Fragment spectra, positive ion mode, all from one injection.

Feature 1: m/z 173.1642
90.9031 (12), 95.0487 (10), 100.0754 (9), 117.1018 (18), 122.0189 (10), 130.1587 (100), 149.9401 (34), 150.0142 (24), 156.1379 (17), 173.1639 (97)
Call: [M+H]+ of C9H20N2O; best candidate, uncertain: 1,1-dibutylurea, CCCCN(CCCC)C(N)=O. Likely class: Organic carbonic acids and derivatives. RT 3.4 min.
Peak formulas, by exact mass: m/z 173.1639 C9H21N2O+ (precursor); m/z 156.1379 C9H18NO+ loss of NH3; m/z 130.1587 C8H20N+ loss of HNCO; m/z 117.1018 C5H13N2O+ loss of C4H8; m/z 100.0754 C5H10NO+ loss of C4H11N; m/z 95.0487 C6H7O+ loss of C3H14N2
Chance of each structure for C9H20N2O [M+H]+: 1,1-dibutylurea, CCCCN(CCCC)C(N)=O (0.52); something else (0.48)

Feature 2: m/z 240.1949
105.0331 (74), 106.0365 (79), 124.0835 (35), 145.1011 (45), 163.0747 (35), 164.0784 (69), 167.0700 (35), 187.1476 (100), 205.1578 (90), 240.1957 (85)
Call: Likely formula C14H22O2 ([M+NH4]+, ion C14H26NO2+). RT 3.4 min.
Peak formulas, by exact mass: m/z 240.1957 C14H26NO2+ (precursor); m/z 205.1578 C14H21O+ loss of H2O + NH3; m/z 187.1476 C14H19+ loss of 2 H2O + NH3; m/z 145.1011 C11H13+ loss of C3H13NO2; m/z 105.0331 C7H5O+ loss of C7H21NO

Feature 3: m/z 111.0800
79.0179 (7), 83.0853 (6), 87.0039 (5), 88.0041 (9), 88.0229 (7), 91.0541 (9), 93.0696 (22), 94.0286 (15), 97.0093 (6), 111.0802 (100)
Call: Likely formula C7H10O ([M+H]+, ion C7H11O+). RT 3.4 min.

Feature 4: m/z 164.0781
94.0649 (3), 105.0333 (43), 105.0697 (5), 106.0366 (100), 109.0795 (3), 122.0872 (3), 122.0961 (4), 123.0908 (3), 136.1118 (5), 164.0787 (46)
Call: Ion formula C10H11O2+; adduct and structure open. The selected precursor is its M+1 isotope peak. RT 3.4 min.

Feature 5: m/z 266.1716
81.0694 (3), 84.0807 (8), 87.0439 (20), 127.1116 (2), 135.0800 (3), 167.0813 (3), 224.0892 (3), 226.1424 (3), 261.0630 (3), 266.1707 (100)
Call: By mass alone: 127.1116 C8H15O+, 87.0439 C4H7O2+, 84.0807 C5H10N+, 81.0694 C6H9+. Commonly read as 84.0807 (lysine or pipecolate immonium), though other structures fit. Formula: undetermined. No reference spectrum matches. RT 3.4 min.

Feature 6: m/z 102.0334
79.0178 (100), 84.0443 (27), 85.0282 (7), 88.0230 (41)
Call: Best ion formula, uncertain: C7H4N+. Another ion of the same compound would help confirm this. Much of the strong signal is not assigned to this ion. RT 3.4 min.

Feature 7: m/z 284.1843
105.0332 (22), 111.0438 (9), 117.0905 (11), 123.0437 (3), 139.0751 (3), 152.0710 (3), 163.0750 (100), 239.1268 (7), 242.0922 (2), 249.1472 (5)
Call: Best ion formula, uncertain: C15H26NO4+. Much of the strong signal is not assigned to this ion. RT 3.5 min.

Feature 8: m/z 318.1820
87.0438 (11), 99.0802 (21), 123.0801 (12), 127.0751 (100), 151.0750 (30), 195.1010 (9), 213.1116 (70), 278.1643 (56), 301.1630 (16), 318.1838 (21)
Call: By mass alone: 127.0751 C7H11O2+, 123.0801 C8H11O+, 99.0802 C6H11O+, 87.0438 C4H7O2+. Formula: undetermined. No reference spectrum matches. RT 3.5 min.

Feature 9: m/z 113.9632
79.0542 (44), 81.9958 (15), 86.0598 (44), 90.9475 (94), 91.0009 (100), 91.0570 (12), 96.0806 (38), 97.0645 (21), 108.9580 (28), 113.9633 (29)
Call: Formula: undetermined. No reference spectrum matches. RT 3.5 min.

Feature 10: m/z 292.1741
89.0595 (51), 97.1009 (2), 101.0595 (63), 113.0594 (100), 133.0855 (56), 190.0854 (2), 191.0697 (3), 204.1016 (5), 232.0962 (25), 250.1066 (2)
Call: Best ion formula, uncertain: C13H26NO6+. RT 3.6 min.
Peak formulas, by exact mass: m/z 204.1016 C12H14NO2+ loss of CH12O4; m/z 133.0855 C6H13O3+ loss of C7H13NO3; m/z 113.0594 C6H9O2+ loss of C7H17NO4; m/z 101.0595 C5H9O2+ loss of C8H17NO4; m/z 89.0595 C4H9O2+

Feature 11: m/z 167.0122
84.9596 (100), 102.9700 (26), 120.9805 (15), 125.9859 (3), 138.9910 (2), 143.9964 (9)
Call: Likely inorganic or metal-containing ion. RT 3.6 min.

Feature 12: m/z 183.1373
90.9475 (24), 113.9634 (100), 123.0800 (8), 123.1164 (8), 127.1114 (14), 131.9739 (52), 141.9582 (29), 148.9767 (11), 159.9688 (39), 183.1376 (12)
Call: Likely formula C11H18O2 ([M+H]+, ion C11H19O2+). Much of the strong signal is not assigned to this ion. RT 3.6 min.

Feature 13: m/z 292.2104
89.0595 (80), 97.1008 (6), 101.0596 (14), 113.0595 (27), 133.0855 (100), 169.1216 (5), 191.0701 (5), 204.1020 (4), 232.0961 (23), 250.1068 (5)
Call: Best ion formula, uncertain: C14H30NO5+. RT 3.6 min.
Peak formulas, by exact mass: m/z 133.0855 C6H13O3+ loss of C8H17NO2; m/z 113.0595 C6H9O2+ loss of C8H21NO3; m/z 101.0596 C5H9O2+ loss of C9H21NO3; m/z 97.1008 C7H13+ loss of C7H17NO5; m/z 89.0595 C4H9O2+

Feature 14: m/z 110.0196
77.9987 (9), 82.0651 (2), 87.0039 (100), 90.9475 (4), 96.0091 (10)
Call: Probably not a sample metabolite as such: magnesium adduct ion, MgC2H4N3O+. This scan alone may not settle the call. RT 3.6 min.

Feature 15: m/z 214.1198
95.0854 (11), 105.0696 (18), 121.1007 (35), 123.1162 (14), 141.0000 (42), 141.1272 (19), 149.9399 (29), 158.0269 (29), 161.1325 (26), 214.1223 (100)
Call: By mass alone: 161.1325 C12H17+, 141.1272 C9H17O+, 123.1162 C9H15+, 121.1007 C9H13+, 105.0696 C8H9+, 95.0854 C7H11+. Formula: undetermined. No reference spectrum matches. RT 3.6 min.

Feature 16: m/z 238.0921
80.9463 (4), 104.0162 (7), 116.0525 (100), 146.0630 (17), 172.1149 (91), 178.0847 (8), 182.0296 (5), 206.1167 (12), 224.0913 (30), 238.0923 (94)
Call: Formula candidates: C9H20NO2S2+, score 0.67. Top candidate: [M+H]+ of C9H19NO2S2. Assuming C9H20NO2S2+: fragments: 182.0296 C5H12NO2S2+, 172.1149 C9H18NS+, 146.0630 C6H12NOS+, 116.0525 C5H10NS+, 104.0162 C3H6NOS+. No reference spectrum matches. RT 3.6 min.

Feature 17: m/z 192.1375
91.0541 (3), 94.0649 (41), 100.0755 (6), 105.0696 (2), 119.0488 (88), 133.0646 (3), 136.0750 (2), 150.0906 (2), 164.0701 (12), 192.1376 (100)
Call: Likely formula C12H17NO ([M+H]+, ion C12H18NO+). This scan alone may not settle the call. RT 3.6 min.
Peak formulas, by exact mass: m/z 192.1376 C12H18NO+ (precursor); m/z 119.0488 C8H7O+ loss of C4H11N; m/z 100.0755 C5H10NO+ loss of C7H8; m/z 94.0649 C6H8N+ loss of C6H10O

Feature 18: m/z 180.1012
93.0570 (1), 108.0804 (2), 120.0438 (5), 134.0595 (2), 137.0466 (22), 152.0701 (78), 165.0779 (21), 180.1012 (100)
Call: [M+H]+ of C10H13NO2; best candidate, uncertain: ethyl 4-(methylamino)benzoate, CCOC(=O)c1ccc(NC)cc1. Likely class: Benzene and substituted derivatives. RT 3.7 min.
Peak formulas, by exact mass: m/z 180.1012 C10H14NO2+ (precursor); m/z 165.0779 C9H11NO2+•; m/z 152.0701 C8H10NO2+ loss of C2H4; m/z 137.0466 C7H7NO2+•; m/z 120.0438 C7H6NO+ loss of C3H8O
Chance of each structure for C10H13NO2 [M+H]+: ethyl 4-(methylamino)benzoate, CCOC(=O)c1ccc(NC)cc1 (0.54); something else (0.46)

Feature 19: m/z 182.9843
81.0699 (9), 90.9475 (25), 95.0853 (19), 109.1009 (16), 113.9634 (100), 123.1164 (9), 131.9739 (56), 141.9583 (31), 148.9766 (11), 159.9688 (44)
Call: Likely inorganic or metal-containing ion. This scan alone may not settle the call. RT 3.7 min.

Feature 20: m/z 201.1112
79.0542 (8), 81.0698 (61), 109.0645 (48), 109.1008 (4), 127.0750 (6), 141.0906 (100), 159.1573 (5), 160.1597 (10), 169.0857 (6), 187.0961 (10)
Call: Likely formula C10H16O4 ([M+H]+, ion C10H17O4+). RT 3.7 min.
Peak formulas, by exact mass: m/z 187.0961 C9H15O4+ loss of CH2; m/z 169.0857 C9H13O3+ loss of CH4O; m/z 141.0906 C8H13O2+ loss of C2H4O2; m/z 127.0750 C7H11O2+ loss of C3H6O2; m/z 109.1008 C8H13+ loss of C2H4O4; m/z 109.0645 C7H9O+ loss of C3H8O3; m/z 81.0698 C6H9+ loss of C4H8O4; m/z 79.0542 C6H7+ loss of C4H10O4
Chance of each structure for C10H16O4 [M+H]+: dimethyl cyclohexanedicarboxylate, COC(=O)C1CCC(C(=O)OC)CC1 (0.22); dimethyl 2-methyl-5-methylidenehexanedioate, C=C(CCC(C)C(=O)OC)C(=O)OC (0.06); something else (0.72)

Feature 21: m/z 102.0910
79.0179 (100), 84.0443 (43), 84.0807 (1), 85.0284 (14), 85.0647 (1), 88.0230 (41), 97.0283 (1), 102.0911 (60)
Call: Ion formula C5H12NO+; adduct and structure open. Much of the strong signal is not assigned to this ion. RT 3.7 min.

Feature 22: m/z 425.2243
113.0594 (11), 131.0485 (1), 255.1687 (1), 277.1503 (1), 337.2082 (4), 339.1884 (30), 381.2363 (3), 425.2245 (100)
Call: Likely formula C19H34N2O7 ([M+Na]+, ion C19H34N2NaO7+). Likely class: Carboxylic acids and derivatives. RT 3.8 min.
Peak formulas, by exact mass: m/z 425.2245 C19H34N2NaO7+ (precursor); m/z 381.2363 C18H34N2NaO5+ loss of CO2; m/z 339.1884 C15H28N2NaO5+ loss of C4H6O2; m/z 337.2082 C16H30N2NaO4+ loss of C3H4O3; m/z 131.0485 C9H7O+; m/z 113.0594 C6H9O2+
Chance of each structure for C19H34N2O7 [M+Na]+: C=C(C)C(=O)OCCOC(=O)NCC(C)(C)CC(C)CCNC(=O)OCCO (0.11); C=C(C)C(=O)OCCOC(=O)NCCC(C)CC(C)(C)CNC(=O)OCCO (0.09); C=C(C)C(=O)OCCOC(=O)NCC(C)CC(C)(C)CCNC(=O)OCCO (in silico) (0.07); C=C(C)C(=O)OCCOC(=O)NCCC(C)(C)CC(C)CNC(=O)OCCO (in silico) (0.06); something else (0.67)

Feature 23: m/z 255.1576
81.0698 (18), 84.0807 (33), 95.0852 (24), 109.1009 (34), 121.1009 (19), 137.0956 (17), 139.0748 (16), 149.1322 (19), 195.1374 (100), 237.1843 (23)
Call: Neutral losses: C2H4O2 to 195.1374, C6H10O4 to 109.1009. By mass alone: 149.1322 C11H17+, 137.0956 C9H13O+, 121.1009 C9H13+, 109.1009 C8H13+, 95.0852 C7H11+, 84.0807 C5H10N+, 81.0698 C6H9+. Commonly read as 84.0807 (lysine or pipecolate immonium), though other structures fit. Formula: undetermined. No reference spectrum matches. RT 3.9 min.

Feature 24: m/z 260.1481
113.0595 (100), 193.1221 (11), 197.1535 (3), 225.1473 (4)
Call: Best ion formula, uncertain: C12H22NO5+. RT 3.9 min.
Peak formulas, by exact mass: m/z 113.0595 C6H9O2+ loss of C6H13NO3
Chance of each structure for C12H18O5 [M+NH4]+: C=C(C)C(=O)OCCOCCOC(=O)C(=C)C (0.14); something else (0.86)

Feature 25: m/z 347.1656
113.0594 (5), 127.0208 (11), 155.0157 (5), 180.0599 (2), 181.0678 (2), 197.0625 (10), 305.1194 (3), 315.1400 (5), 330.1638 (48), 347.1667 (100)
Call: Neutral losses: CH4O to 315.1400. By mass alone: 113.0594 C6H9O2+. Formula candidates: C20H27O3S+, score 0.24. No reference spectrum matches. RT 3.9 min.

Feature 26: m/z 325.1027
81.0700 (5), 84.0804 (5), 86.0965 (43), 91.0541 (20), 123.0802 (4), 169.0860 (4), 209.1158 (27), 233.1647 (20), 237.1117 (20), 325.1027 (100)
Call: By mass alone: 169.0860 C9H13O3+, 123.0802 C8H11O+, 91.0541 C7H7+, 86.0965 C5H12N+, 84.0804 C5H10N+, 81.0700 C6H9+. Commonly read as 91.0541 (benzyl or tropylium), 86.0965 (leucine or isoleucine immonium), though other structures fit. Formula candidates: C14H17N2O7+, score 0.23. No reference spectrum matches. RT 4.0 min.

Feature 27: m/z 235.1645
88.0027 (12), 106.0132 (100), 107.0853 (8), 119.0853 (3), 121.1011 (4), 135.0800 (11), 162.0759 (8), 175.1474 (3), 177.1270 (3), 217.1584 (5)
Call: Likely formula C10H19NO4 ([M+NH4]+, ion C10H23N2O4+). RT 4.0 min.
Peak formulas, by exact mass: m/z 162.0759 C6H12NO4+ loss of C4H11N; m/z 135.0800 C9H11O+ loss of CH12N2O3; m/z 107.0853 C8H11+ loss of C2H12N2O4; m/z 106.0132 C2H4NO4+ loss of C8H19N; m/z 88.0027 C2H2NO3+ loss of C8H21NO
Chance of each structure for C10H19NO4 [M+NH4]+: Di-tert-butyl-iminodicarboxylate, CC(C)(C)OC(=O)NC(=O)OC(C)(C)C (0.14); butyl N-butoxycarbonylcarbamate, CCCCOC(=O)NC(=O)OCCCC (0.03); something else (0.83)

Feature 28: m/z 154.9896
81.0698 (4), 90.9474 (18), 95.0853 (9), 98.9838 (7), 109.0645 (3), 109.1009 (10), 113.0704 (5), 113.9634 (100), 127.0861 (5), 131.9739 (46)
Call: Likely inorganic or metal-containing ion. RT 4.0 min.

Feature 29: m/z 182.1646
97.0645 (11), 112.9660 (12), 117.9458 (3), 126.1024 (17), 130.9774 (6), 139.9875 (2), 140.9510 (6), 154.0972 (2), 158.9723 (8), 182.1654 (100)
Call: Best ion formula, uncertain: C10H20N3+. The call may need more than this one scan. RT 4.0 min.

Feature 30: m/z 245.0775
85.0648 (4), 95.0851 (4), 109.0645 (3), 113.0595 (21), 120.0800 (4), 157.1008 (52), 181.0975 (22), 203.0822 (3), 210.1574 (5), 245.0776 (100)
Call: Best ion formula, uncertain: C12H14NaO4+. This scan alone may not settle the call. RT 4.0 min.
Peak formulas, by exact mass: m/z 245.0776 C12H14NaO4+ (precursor); m/z 113.0595 C6H9O2+ loss of C6H5NaO2; m/z 109.0645 C7H9O+ loss of C5H5NaO3; m/z 95.0851 C7H11+ loss of C5H3NaO4; m/z 85.0648 C5H9O+ loss of C7H5NaO3

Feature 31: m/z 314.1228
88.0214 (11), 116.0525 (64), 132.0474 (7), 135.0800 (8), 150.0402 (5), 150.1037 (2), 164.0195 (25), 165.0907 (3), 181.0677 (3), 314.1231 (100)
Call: Formula candidates: C15H24NO2S2+, score 0.81. Top candidate: [M+H]+ of C15H23NO2S2. Assuming C15H24NO2S2+: fragments: 181.0677 C10H13OS+, 165.0907 C10H13O2+, 164.0195 C5H10NOS2+, 150.0402 C5H12NS2+, 135.0800 C9H11O+, 132.0474 C5H10NOS+, 116.0525 C5H10NS+, 88.0214 C3H6NS+. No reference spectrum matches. RT 4.1 min.

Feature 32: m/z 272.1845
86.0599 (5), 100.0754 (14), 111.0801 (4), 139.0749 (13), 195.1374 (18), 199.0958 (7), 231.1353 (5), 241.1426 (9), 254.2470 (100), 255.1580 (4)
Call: Ion formula C14H26NO4+; adduct and structure open. This scan alone may not settle the call. Much of the strong signal is not assigned to this ion. RT 4.1 min.

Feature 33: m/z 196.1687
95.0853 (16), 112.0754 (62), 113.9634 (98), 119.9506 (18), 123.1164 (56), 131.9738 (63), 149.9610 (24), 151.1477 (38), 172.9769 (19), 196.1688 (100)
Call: Best ion formula, uncertain: C12H22NO+. RT 4.2 min.

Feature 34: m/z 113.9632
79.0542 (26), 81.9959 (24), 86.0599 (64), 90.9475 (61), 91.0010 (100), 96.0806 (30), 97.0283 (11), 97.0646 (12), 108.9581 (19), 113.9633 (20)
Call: Formula: undetermined. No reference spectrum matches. RT 4.2 min.

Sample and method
Organism: Homo sapiens
Instrument: Q Exactive
Preparation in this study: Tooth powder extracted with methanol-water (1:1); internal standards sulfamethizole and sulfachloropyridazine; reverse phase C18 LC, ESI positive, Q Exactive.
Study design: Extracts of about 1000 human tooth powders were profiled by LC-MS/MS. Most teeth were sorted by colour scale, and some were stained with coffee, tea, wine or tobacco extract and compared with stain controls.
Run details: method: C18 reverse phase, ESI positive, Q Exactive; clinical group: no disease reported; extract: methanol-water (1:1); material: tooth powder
Project: phase2 1000 teeth
